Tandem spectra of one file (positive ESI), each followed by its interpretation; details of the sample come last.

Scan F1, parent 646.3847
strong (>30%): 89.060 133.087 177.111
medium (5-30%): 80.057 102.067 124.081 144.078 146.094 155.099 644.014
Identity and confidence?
By mass alone: 89.060 C4H9O2+. RT 4.2 min.

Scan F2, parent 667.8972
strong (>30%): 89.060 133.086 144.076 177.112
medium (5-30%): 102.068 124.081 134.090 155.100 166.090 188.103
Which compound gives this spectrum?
By mass alone: 89.060 C4H9O2+. RT 4.2 min.

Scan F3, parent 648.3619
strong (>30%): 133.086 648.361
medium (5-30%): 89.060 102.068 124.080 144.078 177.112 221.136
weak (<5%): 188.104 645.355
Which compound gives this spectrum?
By mass alone: 89.060 C4H9O2+. RT 4.2 min.

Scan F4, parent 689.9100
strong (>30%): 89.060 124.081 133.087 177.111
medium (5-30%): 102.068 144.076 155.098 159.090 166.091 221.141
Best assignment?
By mass alone: 89.060 C4H9O2+. RT 4.3 min.

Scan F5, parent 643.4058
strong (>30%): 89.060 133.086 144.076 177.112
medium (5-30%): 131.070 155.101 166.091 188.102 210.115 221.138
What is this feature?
By mass alone: 144.076 C5H10N3O2+, 89.060 C4H9O2+. RT 4.2 min.

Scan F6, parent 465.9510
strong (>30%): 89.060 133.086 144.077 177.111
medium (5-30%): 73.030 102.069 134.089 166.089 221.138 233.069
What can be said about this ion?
By mass alone: 144.077 C5H10N3O2+, 89.060 C4H9O2+. RT 4.3 min.

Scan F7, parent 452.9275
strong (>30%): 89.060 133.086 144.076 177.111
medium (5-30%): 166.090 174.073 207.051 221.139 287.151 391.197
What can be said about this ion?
By mass alone: 89.060 C4H9O2+. RT 4.2 min.

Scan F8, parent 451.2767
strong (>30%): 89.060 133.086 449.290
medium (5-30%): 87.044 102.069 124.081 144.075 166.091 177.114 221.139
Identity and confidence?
By mass alone: 89.060 C4H9O2+, 87.044 C4H7O2+. RT 4.2 min.

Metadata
Species: Homo sapiens
Acquired on: maXis
Preparation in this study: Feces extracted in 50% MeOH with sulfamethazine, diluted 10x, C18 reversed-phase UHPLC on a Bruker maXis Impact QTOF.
Sample: treatment: with buffer; method: C18 RP-UHPLC, Bruker maXis Impact; material: feces; extract: 50% methanol; clinical group: HIV infection with opioid and methamphetamine addiction
Study: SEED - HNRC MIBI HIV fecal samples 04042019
